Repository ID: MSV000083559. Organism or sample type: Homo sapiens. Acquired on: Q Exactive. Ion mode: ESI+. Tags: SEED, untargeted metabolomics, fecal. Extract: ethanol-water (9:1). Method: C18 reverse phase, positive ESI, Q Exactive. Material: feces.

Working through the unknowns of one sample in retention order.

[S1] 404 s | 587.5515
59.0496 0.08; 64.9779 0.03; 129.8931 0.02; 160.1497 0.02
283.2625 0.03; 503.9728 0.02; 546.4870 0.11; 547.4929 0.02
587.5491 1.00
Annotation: Reads as inorganic or metal-containing ion. This scan alone may not settle the call.

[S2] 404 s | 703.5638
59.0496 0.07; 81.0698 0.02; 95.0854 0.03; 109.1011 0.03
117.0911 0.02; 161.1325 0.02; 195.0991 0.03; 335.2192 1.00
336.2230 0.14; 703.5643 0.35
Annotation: Likely formula C45H76O4 ([M+Na]+, ion C45H76NaO4+). Class: Steroids and steroid derivatives.
Peaks:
- 703.5643 precursor
- 335.2192 C18H32NaO4+
- 59.0496 C3H7O+

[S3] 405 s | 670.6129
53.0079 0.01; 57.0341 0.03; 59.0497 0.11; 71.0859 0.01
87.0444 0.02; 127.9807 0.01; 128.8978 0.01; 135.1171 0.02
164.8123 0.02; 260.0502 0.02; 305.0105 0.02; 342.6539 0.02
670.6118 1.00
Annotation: Probably Cer 42:2;O2, C42H81NO3, as [M+Na]+. This ion alone may not settle the call.
Peaks:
- 670.6118 precursor
- 135.1171 C10H15+
- 87.0444 C4H7O2+
- 71.0859 C5H11+
- 59.0497 C3H7O+
- 57.0341 C3H5O+
